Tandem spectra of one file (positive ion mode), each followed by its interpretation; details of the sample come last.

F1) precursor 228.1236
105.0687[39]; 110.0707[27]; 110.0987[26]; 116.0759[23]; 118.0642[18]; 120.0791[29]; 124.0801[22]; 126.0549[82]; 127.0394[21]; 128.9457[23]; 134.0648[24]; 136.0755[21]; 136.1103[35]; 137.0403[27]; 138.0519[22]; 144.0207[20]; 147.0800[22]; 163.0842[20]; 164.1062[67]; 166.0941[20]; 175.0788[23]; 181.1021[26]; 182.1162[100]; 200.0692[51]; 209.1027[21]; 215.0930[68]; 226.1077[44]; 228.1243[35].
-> Best ion formula, uncertain: C11H18NO4+. Eluted at 43 s.

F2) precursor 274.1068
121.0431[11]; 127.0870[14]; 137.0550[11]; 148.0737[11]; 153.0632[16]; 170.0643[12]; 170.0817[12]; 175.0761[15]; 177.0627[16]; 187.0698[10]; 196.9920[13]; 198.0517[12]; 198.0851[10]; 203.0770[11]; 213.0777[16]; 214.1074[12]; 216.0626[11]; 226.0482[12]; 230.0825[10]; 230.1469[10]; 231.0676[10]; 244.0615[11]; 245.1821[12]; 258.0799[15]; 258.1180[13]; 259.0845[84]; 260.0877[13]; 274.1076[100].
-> Best ion formula, uncertain: C15H16NO4+. Eluted at 46 s.

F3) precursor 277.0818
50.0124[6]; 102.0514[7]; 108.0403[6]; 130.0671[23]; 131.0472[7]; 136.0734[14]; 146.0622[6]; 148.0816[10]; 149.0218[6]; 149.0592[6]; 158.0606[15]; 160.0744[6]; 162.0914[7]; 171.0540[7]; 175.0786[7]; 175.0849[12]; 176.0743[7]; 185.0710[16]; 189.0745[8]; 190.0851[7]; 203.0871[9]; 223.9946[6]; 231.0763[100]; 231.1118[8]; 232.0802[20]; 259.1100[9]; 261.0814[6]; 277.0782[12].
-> Likely formula C13H12N2O5 ([M+H]+, ion C13H13N2O5+). A better scan would help confirm this. Eluted at 55 s.
Fragment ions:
149.0218 C8H5O3+
149.0592 C9H9O2+
158.0606 C10H8NO+
160.0744 C10H10NO+
162.0914 C10H12NO+
171.0540 C10H7N2O+
175.0849 C10H11N2O+
185.0710 C11H9N2O+ loss of C2H4O4
190.0851 C11H12NO2+ loss of C2HNO3
231.0763 C12H11N2O3+ loss of CH2O2

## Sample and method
Source: Homo sapiens
Acquired on: maXis
Study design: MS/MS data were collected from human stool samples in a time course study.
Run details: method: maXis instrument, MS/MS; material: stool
Dataset: Human Stool Study from Human Stool
Keywords: Human, Time Course, Stool
